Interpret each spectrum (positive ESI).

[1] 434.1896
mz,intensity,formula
434.189,100,C17H32N5O4S2+ (precursor)
169.098,55,C8H13N2O2+
201.070,35,
323.158,19,C12H27N4O2S2+
392.180,18,C15H30N5O3S2+
127.087,17,C6H11N2O+
416.179,12,C17H30N5O3S2+
159.060,9,C6H11N2OS+
235.057,9,
306.130,9,
240.171,9,C12H22N3O2+
272.142,8,
374.169,8,C15H28N5O2S2+
257.196,7,
Assignment: Likely formula C17H31N5O4S2 ([M+H]+, ion C17H32N5O4S2+). It comes off at 0.4 min.

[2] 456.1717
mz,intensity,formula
456.173,100,C17H31N5NaO4S2+ (precursor)
390.219,22,
279.184,11,
371.121,9,
277.128,7,
346.142,6,C16H25N3NaS2+
267.121,6,
338.160,6,
438.168,6,
149.061,5,C9H9O2+
262.050,5,C11H13NNaO3S+
269.133,5,
253.134,5,
135.079,5,
Assignment: Likely formula C17H31N5O4S2 ([M+Na]+, ion C17H31N5NaO4S2+). This ion alone may not settle the call. It comes off at 0.4 min.

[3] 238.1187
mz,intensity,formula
195.113,100,C10H15N2O2+
125.071,61,C6H9N2O+
167.119,60,C9H15N2O+
98.061,48,C5H8NO+
70.065,20,C4H8N+
122.096,20,C8H12N+
154.072,12,
196.114,7,
168.119,6,
82.066,6,C5H8N+
99.068,5,
126.071,5,
238.119,5,C11H16N3O3+ (precursor)
157.016,4,
Assignment: Ion formula probably C11H16N3O3+. It comes off at 0.5 min.

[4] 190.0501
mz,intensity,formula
162.055,100,C9H8NO2+
144.045,58,C9H6NO+
116.050,29,C8H6N+
89.039,11,C7H5+
163.055,4,
Assignment: [M+H]+ of C10H7NO3, probably Kynurenic acid, O=C(O)c1cc(=O)c2ccccc2[nH]1. It comes off at 1.4 min.
Structure candidates for C10H7NO3 [M+H]+, most likely first: 0.79 Kynurenic acid, O=C(O)c1cc(=O)c2ccccc2[nH]1; 0.05 8-hydroxy-2-quinolinecarboxylic acid, O=C(O)c1ccc2cccc(O)c2n1; 0.16 not listed

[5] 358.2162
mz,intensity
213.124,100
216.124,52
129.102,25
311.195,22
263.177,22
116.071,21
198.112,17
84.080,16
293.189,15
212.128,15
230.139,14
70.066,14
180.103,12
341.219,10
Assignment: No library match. Ranked ion formulas (unconfirmed): C17H32N3O3S+ 0.15. Low-mass fragments fit 116.071 C5H10NO2+, 84.080 C5H10N+, 70.066 C4H8N+. It comes off at 3.0 min.

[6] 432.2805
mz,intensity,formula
133.086,100,C6H13O3+
89.060,80,C4H9O2+
177.113,30,C8H17O4+
415.252,11,C18H39O10+
87.044,6,C4H7O2+
134.089,5,
221.137,5,C10H21O5+
239.149,4,C10H23O6+
131.071,4,C6H11O3+
178.117,4,
103.039,4,
Assignment: [M+NH4]+ of C18H38O10, probably Nonaethylene glycol, OCCOCCOCCOCCOCCOCCOCCOCCOCCO. It comes off at 3.5 min.
Structure candidates for C18H38O10 [M+NH4]+, most likely first: 0.87 Nonaethylene glycol, OCCOCCOCCOCCOCCOCCOCCOCCOCCO; 0.13 not listed

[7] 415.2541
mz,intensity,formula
89.060,100,C4H9O2+
133.086,89,C6H13O3+
177.113,14,C8H17O4+
87.043,8,C4H7O2+
245.079,7,
216.123,6,
110.072,5,
84.081,5,
157.023,5,
183.115,5,C14H15+
253.118,4,
313.150,4,C12H25O9+
159.064,4,C7H11O4+
322.848,4,
Assignment: [M+H]+ of C18H38O10, probably Nonaethylene glycol, OCCOCCOCCOCCOCCOCCOCCOCCOCCO. It comes off at 3.5 min.
Structure candidates for C18H38O10 [M+H]+, most likely first: 0.89 Nonaethylene glycol, OCCOCCOCCOCCOCCOCCOCCOCCOCCO; 0.11 not listed

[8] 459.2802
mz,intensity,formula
89.060,100,C4H9O2+
133.086,51,C6H13O3+
177.112,10,C8H17O4+
342.177,8,
271.118,6,
128.109,4,
207.104,4,
223.101,3,
175.097,3,
157.015,3,
123.079,3,
269.130,3,
Assignment: [M+H]+ of C20H42O11, probably decaethylene glycol, OCCOCCOCCOCCOCCOCCOCCOCCOCCOCCO. It comes off at 3.6 min.
Structure candidates for C20H42O11 [M+H]+, most likely first: 0.87 decaethylene glycol, OCCOCCOCCOCCOCCOCCOCCOCCOCCOCCO; 0.13 not listed

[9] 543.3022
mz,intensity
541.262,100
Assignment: Composition C24H47O13+; not identified further. A better scan would help confirm this. Some main peaks are unassigned, so the spectrum may be mixed. It comes off at 3.7 min.

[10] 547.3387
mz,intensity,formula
133.087,100,C6H13O3+
89.061,81,C4H9O2+
177.114,31,C8H17O4+
134.091,9,
267.160,6,C15H23O4+
131.072,5,C6H11O3+
221.142,4,
178.118,4,
90.066,3,
87.047,3,
Assignment: [M+H]+ of C24H50O13; best candidate, uncertain: dodecaethylene glycol, OCCOCCOCCOCCOCCOCCOCCOCCOCCOCCOCCOCCO. Likely class: Organooxygen compounds. It comes off at 3.8 min.
Structure candidates for C24H50O13 [M+H]+, most likely first: 0.68 dodecaethylene glycol, OCCOCCOCCOCCOCCOCCOCCOCCOCCOCCOCCOCCO; 0.32 not listed

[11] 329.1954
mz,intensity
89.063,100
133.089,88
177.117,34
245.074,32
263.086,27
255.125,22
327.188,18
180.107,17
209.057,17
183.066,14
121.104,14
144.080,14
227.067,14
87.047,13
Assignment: Ion formula probably C17H29O6+. This spectrum alone may not be enough to confirm it. Some main peaks are unassigned, so the spectrum may be mixed. It comes off at 4.0 min.

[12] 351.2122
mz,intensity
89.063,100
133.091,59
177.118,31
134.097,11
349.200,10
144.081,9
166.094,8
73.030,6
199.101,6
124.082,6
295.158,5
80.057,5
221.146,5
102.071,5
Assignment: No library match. No confident formula. Low-mass fragments fit 144.081 C10H10N+, 134.097 C9H12N+. It comes off at 4.1 min.

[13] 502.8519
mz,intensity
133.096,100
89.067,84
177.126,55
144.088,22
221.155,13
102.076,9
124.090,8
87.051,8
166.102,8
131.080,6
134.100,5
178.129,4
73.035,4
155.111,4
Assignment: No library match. No confident formula. Low-mass fragments fit 133.096 C5H13N2O2+, 131.080 C5H11N2O2+. It comes off at 4.4 min.

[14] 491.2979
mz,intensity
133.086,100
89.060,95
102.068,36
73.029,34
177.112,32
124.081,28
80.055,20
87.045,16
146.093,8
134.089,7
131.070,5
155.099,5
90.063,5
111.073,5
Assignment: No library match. No confident formula. Low-mass fragments fit 89.060 C4H9O2+, 87.045 C4H7O2+, 73.029 C3H5O2+. It comes off at 4.8 min.

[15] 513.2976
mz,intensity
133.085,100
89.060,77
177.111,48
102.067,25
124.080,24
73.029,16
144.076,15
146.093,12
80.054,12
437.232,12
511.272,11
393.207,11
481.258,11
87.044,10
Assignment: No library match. No confident formula. Low-mass fragments fit 89.060 C4H9O2+, 87.044 C4H7O2+, 73.029 C3H5O2+. It comes off at 4.8 min.

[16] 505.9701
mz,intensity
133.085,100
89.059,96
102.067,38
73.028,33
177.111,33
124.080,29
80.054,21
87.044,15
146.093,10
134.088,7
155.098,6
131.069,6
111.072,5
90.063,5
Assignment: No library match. No confident formula. Low-mass fragments fit 89.059 C4H9O2+, 87.044 C4H7O2+, 73.028 C3H5O2+. It comes off at 4.8 min.

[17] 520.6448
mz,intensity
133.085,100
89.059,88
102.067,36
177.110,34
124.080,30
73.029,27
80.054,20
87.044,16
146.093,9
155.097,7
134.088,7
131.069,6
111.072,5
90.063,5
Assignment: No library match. No confident formula. Low-mass fragments fit 89.059 C4H9O2+, 87.044 C4H7O2+, 73.029 C3H5O2+. It comes off at 4.9 min.

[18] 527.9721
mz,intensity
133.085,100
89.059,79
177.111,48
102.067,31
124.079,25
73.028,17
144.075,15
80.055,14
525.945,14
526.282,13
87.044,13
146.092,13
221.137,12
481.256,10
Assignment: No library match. No confident formula. Low-mass fragments fit 144.075 C5H10N3O2+, 89.059 C4H9O2+, 87.044 C4H7O2+, 73.028 C3H5O2+. It comes off at 4.9 min.

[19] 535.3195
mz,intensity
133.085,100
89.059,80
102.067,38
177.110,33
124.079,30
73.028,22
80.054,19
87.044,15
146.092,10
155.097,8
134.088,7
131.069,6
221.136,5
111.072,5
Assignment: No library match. No confident formula. Low-mass fragments fit 89.059 C4H9O2+, 87.044 C4H7O2+, 73.028 C3H5O2+. It comes off at 4.9 min.

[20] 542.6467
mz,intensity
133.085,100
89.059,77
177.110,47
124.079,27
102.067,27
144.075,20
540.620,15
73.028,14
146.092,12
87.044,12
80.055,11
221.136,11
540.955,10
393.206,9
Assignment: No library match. No confident formula. Low-mass fragments fit 144.075 C5H10N3O2+, 89.059 C4H9O2+, 87.044 C4H7O2+, 73.028 C3H5O2+. It comes off at 4.9 min.

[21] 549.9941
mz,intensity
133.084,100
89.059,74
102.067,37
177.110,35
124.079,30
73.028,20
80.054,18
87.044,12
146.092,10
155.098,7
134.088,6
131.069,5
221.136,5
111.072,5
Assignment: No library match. No confident formula. Low-mass fragments fit 89.059 C4H9O2+, 87.044 C4H7O2+, 73.028 C3H5O2+. It comes off at 4.9 min.

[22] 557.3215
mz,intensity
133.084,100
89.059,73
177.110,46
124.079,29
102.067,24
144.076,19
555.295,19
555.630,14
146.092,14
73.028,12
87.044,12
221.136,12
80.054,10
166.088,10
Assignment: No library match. No confident formula. Low-mass fragments fit 144.076 C5H10N3O2+, 89.059 C4H9O2+, 87.044 C4H7O2+, 73.028 C3H5O2+. It comes off at 4.9 min.

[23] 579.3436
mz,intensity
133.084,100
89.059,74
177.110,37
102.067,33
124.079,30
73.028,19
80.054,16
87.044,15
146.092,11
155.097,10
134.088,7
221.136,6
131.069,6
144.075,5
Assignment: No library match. No confident formula. Low-mass fragments fit 89.059 C4H9O2+, 87.044 C4H7O2+, 73.028 C3H5O2+. It comes off at 4.9 min.

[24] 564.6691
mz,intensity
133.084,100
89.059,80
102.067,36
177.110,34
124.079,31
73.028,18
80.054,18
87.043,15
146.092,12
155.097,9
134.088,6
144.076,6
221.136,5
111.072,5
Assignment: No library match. No confident formula. Low-mass fragments fit 144.076 C5H10N3O2+, 89.059 C4H9O2+, 87.043 C4H7O2+, 73.028 C3H5O2+. It comes off at 4.9 min.

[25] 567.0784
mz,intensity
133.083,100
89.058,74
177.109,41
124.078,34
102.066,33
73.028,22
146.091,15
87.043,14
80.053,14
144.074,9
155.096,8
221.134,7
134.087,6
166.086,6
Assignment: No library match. No confident formula. Low-mass fragments fit 89.058 C4H9O2+, 87.043 C4H7O2+, 73.028 C3H5O2+. It comes off at 5.1 min.

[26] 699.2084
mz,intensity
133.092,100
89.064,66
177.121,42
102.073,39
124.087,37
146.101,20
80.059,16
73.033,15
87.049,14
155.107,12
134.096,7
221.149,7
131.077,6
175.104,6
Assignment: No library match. No confident formula. It comes off at 5.3 min.

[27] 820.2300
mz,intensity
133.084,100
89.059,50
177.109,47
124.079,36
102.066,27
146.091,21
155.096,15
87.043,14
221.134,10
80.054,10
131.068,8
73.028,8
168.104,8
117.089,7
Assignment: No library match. No confident formula. Low-mass fragments fit 146.091 C5H12N3O2+, 89.059 C4H9O2+, 87.043 C4H7O2+, 73.028 C3H5O2+. It comes off at 5.4 min.

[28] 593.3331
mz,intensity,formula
180.102,100,C10H14NO2+
303.170,52,C17H23N2O3+
343.166,13,C19H23N2O4+
181.105,12,
304.173,10,
344.173,10,
468.249,9,
124.077,7,C7H10NO+
Assignment: [M+H]+ of C33H44N4O6; best candidate, uncertain: Urobilinogen, CCC1=C(C)C(Cc2[nH]c(Cc3[nH]c(CC4NC(=O)C(C)=C4CC)c(C)c3CCC(=O)O)c(CCC(=O)O)c2C)NC1=O. Likely class: Tetrapyrroles and derivatives. It comes off at 5.8 min.
Structure candidates for C33H44N4O6 [M+H]+, most likely first: 0.65 Urobilinogen, CCC1=C(C)C(Cc2[nH]c(Cc3[nH]c(CC4NC(=O)C(C)=C4CC)c(C)c3CCC(=O)O)c(CCC(=O)O)c2C)NC1=O; 0.06 CCC1=C(C)C(Cc2[nH]c(Cc3[nH]c(CC4NC(=O)C(CC)=C4C)c(C)c3CCC(=O)O)c(CCC(=O)O)c2C)NC1=O; 0.29 not listed

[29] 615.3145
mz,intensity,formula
313.153,100,
133.086,76,
89.060,54,
202.084,46,
325.152,44,
615.315,37,C33H44N4NaO6+ (precursor)
177.112,36,
124.081,33,
102.068,29,
314.156,24,
146.094,21,
73.029,19,C3H5O2+
180.102,14,C10H14NO2+
87.045,13,C4H7O2+
Assignment: [M+Na]+ of C33H44N4O6; best candidate, uncertain: Urobilinogen, CCC1=C(C)C(Cc2[nH]c(Cc3[nH]c(CC4NC(=O)C(C)=C4CC)c(C)c3CCC(=O)O)c(CCC(=O)O)c2C)NC1=O. It comes off at 5.8 min.
Structure candidates for C33H44N4O6 [M+Na]+, most likely first: 0.54 Urobilinogen, CCC1=C(C)C(Cc2[nH]c(Cc3[nH]c(CC4NC(=O)C(C)=C4CC)c(C)c3CCC(=O)O)c(CCC(=O)O)c2C)NC1=O; 0.10 CCC1=C(C)C(Cc2[nH]c(Cc3[nH]c(CC4NC(=O)C(CC)=C4C)c(C)c3CCC(=O)O)c(CCC(=O)O)c2C)NC1=O; 0.36 not listed

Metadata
Organism: Homo sapiens
MS platform: maXis
This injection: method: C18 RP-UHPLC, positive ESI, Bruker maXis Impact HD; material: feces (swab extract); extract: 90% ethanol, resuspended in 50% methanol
Title: feeding study
